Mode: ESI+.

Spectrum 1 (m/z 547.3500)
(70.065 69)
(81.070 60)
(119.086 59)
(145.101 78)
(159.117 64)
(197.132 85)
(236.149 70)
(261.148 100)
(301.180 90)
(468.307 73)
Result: Fragments with one fitting formula: 159.117 C12H15+, 145.101 C11H13+, 119.086 C9H11+, 81.070 C6H9+, 70.065 C4H8N+. Possible markers: 70.065 (proline immonium). Observed at 208 s.

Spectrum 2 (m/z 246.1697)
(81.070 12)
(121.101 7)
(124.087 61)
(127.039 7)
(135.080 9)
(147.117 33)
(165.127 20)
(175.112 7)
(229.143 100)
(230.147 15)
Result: Tentatively the lipid FA 12:2;O2 (C12H20O4, [M+NH4]+). Estimated probability 0.57. Observed at 209 s.
Peak formulas, by exact mass: m/z 81.070 C6H9+ (C6H15NO4 lost) | m/z 127.039 C6H7O3+ (C6H17NO lost) | m/z 135.080 C9H11O+ (C3H13NO3 lost) | m/z 147.117 C11H15+ (CH9NO4 lost) | m/z 165.127 C11H17O+ (CH7NO3 lost) | m/z 175.112 C12H15O+ (H9NO3 lost) | m/z 229.143 C12H21O4+ (NH3 lost)

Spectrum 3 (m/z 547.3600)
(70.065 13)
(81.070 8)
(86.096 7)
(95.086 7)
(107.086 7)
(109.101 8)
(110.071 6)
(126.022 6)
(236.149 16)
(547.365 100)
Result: Fragments with one fitting formula: 109.101 C8H13+, 107.086 C8H11+, 95.086 C7H11+, 86.096 C5H12N+, 81.070 C6H9+, 70.065 C4H8N+. Possible markers: 86.096 (leucine or isoleucine immonium), 70.065 (proline immonium). Candidate ion formulas, none certain: C27H51N2O9+, score 0.23. Observed at 211 s.

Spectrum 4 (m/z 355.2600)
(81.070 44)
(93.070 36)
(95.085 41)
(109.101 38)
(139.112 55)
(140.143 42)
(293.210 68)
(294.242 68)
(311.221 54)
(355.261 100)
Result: Fragments with one fitting formula: 140.143 C9H18N+, 109.101 C8H13+, 95.085 C7H11+, 93.070 C7H9+, 81.070 C6H9+. Candidate ion formulas, none certain: C19H35N2O4+, score 0.25. Observed at 212 s.

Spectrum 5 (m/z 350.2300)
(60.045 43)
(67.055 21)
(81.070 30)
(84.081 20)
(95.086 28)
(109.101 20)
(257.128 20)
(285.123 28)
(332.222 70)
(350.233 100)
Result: Best ion formula, uncertain: C20H32NO4+. Estimated probability 0.53. Observed at 213 s.
Peak formulas, by exact mass: m/z 60.045 C2H6NO+ | m/z 67.055 C5H7+ | m/z 81.070 C6H9+ | m/z 84.081 C5H10N+ | m/z 95.086 C7H11+ | m/z 109.101 C8H13+ | m/z 332.222 C20H30NO3+ (H2O lost) | m/z 350.233 precursor

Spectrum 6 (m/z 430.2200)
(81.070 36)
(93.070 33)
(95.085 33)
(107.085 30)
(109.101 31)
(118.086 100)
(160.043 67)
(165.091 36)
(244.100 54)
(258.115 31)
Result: Fragments with one fitting formula: 118.086 C5H12NO2+, 109.101 C8H13+, 107.085 C8H11+, 95.085 C7H11+, 93.070 C7H9+, 81.070 C6H9+. Observed at 214 s.

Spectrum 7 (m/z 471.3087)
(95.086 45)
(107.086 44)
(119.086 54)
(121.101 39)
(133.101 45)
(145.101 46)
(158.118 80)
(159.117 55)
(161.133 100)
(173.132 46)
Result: Fragments with one fitting formula: 173.132 C13H17+, 161.133 C12H17+, 159.117 C12H15+, 145.101 C11H13+, 119.086 C9H11+, 107.086 C8H11+, 95.086 C7H11+. Candidate ion formulas, none certain: C24H43N2O7+, score 0.19. Observed at 214 s.

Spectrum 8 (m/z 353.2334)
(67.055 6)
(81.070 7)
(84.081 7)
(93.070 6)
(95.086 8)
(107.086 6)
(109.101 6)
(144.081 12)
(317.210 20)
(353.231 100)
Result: Fragments with one fitting formula: 144.081 C10H10N+, 109.101 C8H13+, 107.086 C8H11+, 95.086 C7H11+, 93.070 C7H9+, 84.081 C5H10N+, 81.070 C6H9+, 67.055 C5H7+. Possible markers: 84.081 (lysine or pipecolate immonium). Observed at 214 s.

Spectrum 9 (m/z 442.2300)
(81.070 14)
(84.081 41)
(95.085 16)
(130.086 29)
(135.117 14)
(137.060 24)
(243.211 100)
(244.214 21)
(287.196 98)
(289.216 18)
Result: Fragments with one fitting formula: 135.117 C10H15+, 95.085 C7H11+, 84.081 C5H10N+, 81.070 C6H9+. Possible markers: 84.081 (lysine or pipecolate immonium). Observed at 216 s.

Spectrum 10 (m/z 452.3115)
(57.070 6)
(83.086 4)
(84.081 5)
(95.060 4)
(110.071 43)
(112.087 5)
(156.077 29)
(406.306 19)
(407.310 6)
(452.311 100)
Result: Likely formula C24H41N3O5 ([M+H]+, ion C24H42N3O5+). Likely class: Carboxylic acids and derivatives. Estimated probability 0.87. Observed at 217 s.
Candidates for C24H41N3O5 [M+H]+, with the chance of each: O=C(O)CCCCCCCCCCCCCCCCC(=O)NC(Cc1cnc[nH]1)C(=O)O (in silico) 9% | O=C(CCCCCCCC1OC1CCCCCCCCO)NC(Cc1cnc[nH]1)C(=O)O (in silico) 5% | other 86%
Peak formulas, by exact mass: m/z 57.070 C4H9+ | m/z 83.086 C6H11+ | m/z 84.081 C5H10N+ | m/z 95.060 C5H7N2+ | m/z 110.071 C5H8N3+ | m/z 112.087 C5H10N3+ | m/z 156.077 C6H10N3O2+ | m/z 406.306 C23H40N3O3+ (CH2O2 lost) | m/z 452.311 precursor

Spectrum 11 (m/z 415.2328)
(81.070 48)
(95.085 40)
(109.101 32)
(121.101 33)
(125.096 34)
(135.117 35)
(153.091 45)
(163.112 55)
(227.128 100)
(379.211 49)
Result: Precursor loses 2 H2O to 379.211. Fragments with one fitting formula: 135.117 C10H15+, 109.101 C8H13+, 95.085 C7H11+, 81.070 C6H9+. Candidate ion formulas, none certain: C22H31N4O4+, score 0.24. Observed at 217 s.

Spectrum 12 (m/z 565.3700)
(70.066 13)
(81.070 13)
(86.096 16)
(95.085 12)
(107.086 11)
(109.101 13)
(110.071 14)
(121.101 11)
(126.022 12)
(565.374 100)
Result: Fragments with one fitting formula: 109.101 C8H13+, 107.086 C8H11+, 95.085 C7H11+, 86.096 C5H12N+, 81.070 C6H9+, 70.066 C4H8N+. Possible markers: 86.096 (leucine or isoleucine immonium), 70.066 (proline immonium). Observed at 218 s.

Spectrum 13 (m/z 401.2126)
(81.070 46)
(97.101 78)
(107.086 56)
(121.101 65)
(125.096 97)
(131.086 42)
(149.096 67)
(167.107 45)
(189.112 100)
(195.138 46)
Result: Fragments with one fitting formula: 131.086 C10H11+, 107.086 C8H11+, 97.101 C7H13+, 81.070 C6H9+. Observed at 218 s.

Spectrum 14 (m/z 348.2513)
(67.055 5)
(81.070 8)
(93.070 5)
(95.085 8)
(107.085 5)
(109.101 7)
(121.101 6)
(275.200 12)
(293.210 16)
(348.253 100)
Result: Candidate ion formulas, none certain: C21H34NO3+, score 0.61. Assuming C21H34NO3+: fragments: 293.210 C18H29O3+, 275.200 C18H27O2+, 109.101 C8H13+, 107.085 C8H11+, 95.085 C7H11+, 93.070 C7H9+, 81.070 C6H9+, 67.055 C5H7+. Observed at 219 s.

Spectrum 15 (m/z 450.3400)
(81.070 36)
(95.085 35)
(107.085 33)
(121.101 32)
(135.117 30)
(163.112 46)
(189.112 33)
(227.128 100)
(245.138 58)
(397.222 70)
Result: Fragments with one fitting formula: 135.117 C10H15+, 107.085 C8H11+, 95.085 C7H11+, 81.070 C6H9+. Observed at 220 s.

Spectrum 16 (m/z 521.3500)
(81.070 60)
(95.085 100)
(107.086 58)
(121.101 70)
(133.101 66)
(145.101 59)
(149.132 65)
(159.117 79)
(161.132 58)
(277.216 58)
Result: Fragments with one fitting formula: 161.132 C12H17+, 159.117 C12H15+, 149.132 C11H17+, 145.101 C11H13+, 107.086 C8H11+, 95.085 C7H11+, 81.070 C6H9+. Observed at 222 s.

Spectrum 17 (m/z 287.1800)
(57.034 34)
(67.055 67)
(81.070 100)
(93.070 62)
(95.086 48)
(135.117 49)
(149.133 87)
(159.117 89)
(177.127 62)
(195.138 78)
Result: Fragments with one fitting formula: 149.133 C11H17+, 135.117 C10H15+, 95.086 C7H11+, 93.070 C7H9+, 81.070 C6H9+, 67.055 C5H7+, 57.034 C3H5O+. Candidate ion formulas, none certain: C14H27N2O2S+, score 0.27; C22H23+, score 0.11. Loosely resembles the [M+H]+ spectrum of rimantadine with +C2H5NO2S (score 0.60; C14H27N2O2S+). Observed at 222 s.

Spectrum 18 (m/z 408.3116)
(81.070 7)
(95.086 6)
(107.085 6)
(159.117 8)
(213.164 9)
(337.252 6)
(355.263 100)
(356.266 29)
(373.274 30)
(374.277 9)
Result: Tentatively 7alpha-hydroxy-3-oxo-5beta-cholan-24-oate, CC(CCC(=O)O)C1CCC2C3C(O)CC4CC(=O)CCC4(C)C3CCC12C or a related isomer (C24H38O4, [M+NH4]+). Estimated probability 0.68. Observed at 224 s.
Candidates for C24H38O4 [M+NH4]+, with the chance of each: Apocholic acid, CC(CCC(=O)O)C1CCC2=C3CCC4CC(O)CCC4(C)C3CC(O)C21C 30% | 7alpha-hydroxy-3-oxo-5beta-cholan-24-oate, CC(CCC(=O)O)C1CCC2C3C(O)CC4CC(=O)CCC4(C)C3CCC12C 12% | other 58%
Peak formulas, by exact mass: m/z 81.070 C6H9+ | m/z 95.086 C7H11+ | m/z 107.085 C8H11+ | m/z 159.117 C12H15+ | m/z 213.164 C16H21+ (C8H21NO4 lost) | m/z 337.252 C24H33O+ (H9NO3 lost) | m/z 355.263 C24H35O2+ (2 H2O + NH3 lost) | m/z 373.274 C24H37O3+ (H2O + NH3 lost)

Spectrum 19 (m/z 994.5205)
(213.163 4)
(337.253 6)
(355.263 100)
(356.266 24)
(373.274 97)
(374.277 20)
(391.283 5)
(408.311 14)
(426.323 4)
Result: Best ion formula, uncertain: C48H84NO16S2+. Another ion of the same compound would help confirm this. Estimated probability 0.83. Observed at 224 s.
Peak formulas, by exact mass: m/z 213.163 C16H21+ | m/z 337.253 C24H33O+ | m/z 355.263 C24H35O2+ | m/z 373.274 C24H37O3+ | m/z 391.283 C24H39O4+ | m/z 408.311 C24H42NO4+

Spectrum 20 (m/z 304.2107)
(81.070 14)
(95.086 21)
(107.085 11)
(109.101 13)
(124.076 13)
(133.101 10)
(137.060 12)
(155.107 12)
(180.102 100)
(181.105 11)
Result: Fragments with one fitting formula: 109.101 C8H13+, 107.085 C8H11+, 95.086 C7H11+, 81.070 C6H9+. Candidate ion formulas, none certain: C15H30NO5+, score 0.28. Observed at 225 s.

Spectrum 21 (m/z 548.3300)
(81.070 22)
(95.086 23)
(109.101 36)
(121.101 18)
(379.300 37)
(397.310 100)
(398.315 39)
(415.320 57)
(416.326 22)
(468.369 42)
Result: Fragments with one fitting formula: 109.101 C8H13+, 95.086 C7H11+, 81.070 C6H9+. Observed at 226 s.

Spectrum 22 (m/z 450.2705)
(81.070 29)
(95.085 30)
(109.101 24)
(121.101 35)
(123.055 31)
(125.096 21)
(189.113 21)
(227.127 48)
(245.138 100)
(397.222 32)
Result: Likely formula C21H36O9 ([M+NH4]+, ion C21H40NO9+). Estimated probability 0.85. Observed at 226 s.
Peak formulas, by exact mass: m/z 81.070 C6H9+ | m/z 95.085 C7H11+ | m/z 109.101 C8H13+ | m/z 125.096 C8H13O+ | m/z 189.113 C9H17O4+ | m/z 227.127 C12H19O4+ | m/z 245.138 C12H21O5+ | m/z 397.222 C21H33O7+ (2 H2O + NH3 lost)

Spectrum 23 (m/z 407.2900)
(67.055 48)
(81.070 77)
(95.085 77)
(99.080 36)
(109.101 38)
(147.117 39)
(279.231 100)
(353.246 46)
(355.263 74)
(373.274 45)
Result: Fragments with one fitting formula: 147.117 C11H15+, 109.101 C8H13+, 95.085 C7H11+, 81.070 C6H9+, 67.055 C5H7+. Candidate ion formulas, none certain: C23H39N2O4+, score 0.24. Observed at 227 s.

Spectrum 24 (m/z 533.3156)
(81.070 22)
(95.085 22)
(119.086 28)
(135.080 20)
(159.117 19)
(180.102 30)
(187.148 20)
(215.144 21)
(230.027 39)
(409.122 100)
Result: Fragments with one fitting formula: 159.117 C12H15+, 119.086 C9H11+, 95.085 C7H11+, 81.070 C6H9+. Observed at 228 s.

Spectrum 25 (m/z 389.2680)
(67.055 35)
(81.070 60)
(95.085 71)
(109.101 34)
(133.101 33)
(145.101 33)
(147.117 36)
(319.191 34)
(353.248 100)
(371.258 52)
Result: Precursor loses H2O to 371.258, 2 H2O to 353.248. Fragments with one fitting formula: 147.117 C11H15+, 145.101 C11H13+, 109.101 C8H13+, 95.085 C7H11+, 81.070 C6H9+, 67.055 C5H7+. Observed at 228 s.

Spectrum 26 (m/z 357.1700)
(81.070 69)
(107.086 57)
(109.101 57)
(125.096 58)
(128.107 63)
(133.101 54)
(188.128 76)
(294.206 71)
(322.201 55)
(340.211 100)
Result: Fragments with one fitting formula: 109.101 C8H13+, 107.086 C8H11+, 81.070 C6H9+. Observed at 229 s.

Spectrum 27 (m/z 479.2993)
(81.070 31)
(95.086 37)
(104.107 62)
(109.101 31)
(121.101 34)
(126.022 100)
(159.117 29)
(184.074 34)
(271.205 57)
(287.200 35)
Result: Fragments with one fitting formula: 159.117 C12H15+, 109.101 C8H13+, 104.107 C5H14NO+, 95.086 C7H11+, 81.070 C6H9+. Possible markers: 104.107 (choline). Observed at 229 s.

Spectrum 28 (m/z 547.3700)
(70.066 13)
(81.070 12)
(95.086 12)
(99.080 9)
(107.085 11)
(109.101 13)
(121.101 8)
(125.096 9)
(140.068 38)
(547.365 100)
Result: Fragments with one fitting formula: 109.101 C8H13+, 107.085 C8H11+, 95.086 C7H11+, 81.070 C6H9+, 70.066 C4H8N+. Possible markers: 70.066 (proline immonium). Observed at 230 s.

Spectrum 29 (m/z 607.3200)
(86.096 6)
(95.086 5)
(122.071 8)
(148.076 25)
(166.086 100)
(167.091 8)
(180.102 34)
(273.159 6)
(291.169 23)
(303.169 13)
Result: Fragments with one fitting formula: 122.071 C6H8N3+, 95.086 C7H11+, 86.096 C5H12N+. Observed at 231 s.

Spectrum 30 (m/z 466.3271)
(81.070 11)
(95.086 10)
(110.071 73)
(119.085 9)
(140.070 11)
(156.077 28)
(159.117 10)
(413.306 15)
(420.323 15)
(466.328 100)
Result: Best ion formula, uncertain: C25H44N3O5+. Estimated probability 0.53. Observed at 232 s.
Candidates for C25H43N3O5 [M+H]+, with the chance of each: O=C(O)CCCCCCCCCCCCCCCCCC(=O)NC(Cc1cnc[nH]1)C(=O)O (in silico) 10% | other 90%
Peak formulas, by exact mass: m/z 81.070 C6H9+ | m/z 95.086 C7H11+ | m/z 110.071 C5H8N3+ | m/z 119.085 C9H11+ | m/z 140.070 C7H10NO2+ | m/z 156.077 C6H10N3O2+ | m/z 159.117 C12H15+ | m/z 413.306 C25H39N3O2+• | m/z 420.323 C24H42N3O3+ (CH2O2 lost) | m/z 466.328 precursor

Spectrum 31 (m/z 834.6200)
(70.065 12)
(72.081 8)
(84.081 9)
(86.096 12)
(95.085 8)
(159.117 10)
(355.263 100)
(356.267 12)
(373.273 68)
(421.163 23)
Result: Fragments with one fitting formula: 159.117 C12H15+, 95.085 C7H11+, 86.096 C5H12N+, 84.081 C5H10N+, 72.081 C4H10N+, 70.065 C4H8N+. Observed at 236 s.

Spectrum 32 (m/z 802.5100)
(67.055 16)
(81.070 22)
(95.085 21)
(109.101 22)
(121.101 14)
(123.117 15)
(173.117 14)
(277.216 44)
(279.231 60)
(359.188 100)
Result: Fragments with one fitting formula: 123.117 C9H15+, 109.101 C8H13+, 95.085 C7H11+, 81.070 C6H9+, 67.055 C5H7+. Observed at 236 s.

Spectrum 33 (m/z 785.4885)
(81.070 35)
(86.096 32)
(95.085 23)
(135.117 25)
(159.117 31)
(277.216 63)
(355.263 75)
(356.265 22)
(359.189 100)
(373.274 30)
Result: Fragments with one fitting formula: 159.117 C12H15+, 135.117 C10H15+, 95.085 C7H11+, 86.096 C5H12N+, 81.070 C6H9+. Possible markers: 86.096 (leucine or isoleucine immonium). Observed at 236 s.

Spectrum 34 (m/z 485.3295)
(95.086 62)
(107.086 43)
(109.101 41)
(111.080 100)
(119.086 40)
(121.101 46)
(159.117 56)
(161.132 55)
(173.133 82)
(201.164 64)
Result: Fragments with one fitting formula: 173.133 C13H17+, 161.132 C12H17+, 159.117 C12H15+, 119.086 C9H11+, 109.101 C8H13+, 107.086 C8H11+, 95.086 C7H11+. Observed at 237 s.

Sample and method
Source: Mus musculus
MS platform: Q Exactive
Preparation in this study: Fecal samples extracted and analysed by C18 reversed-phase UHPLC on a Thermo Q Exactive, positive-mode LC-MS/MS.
Method: C18 RP UHPLC, Q Exactive, positive mode
Medium: regular chow diet
Time: before sleep disruption
Treatment: control (no sleep disruption)
Strain: C57BL/6N
Material: feces
Latitude and longitude as deposited: 42.06 N, 87.67 W
Title: ONR MouseStudy
Repository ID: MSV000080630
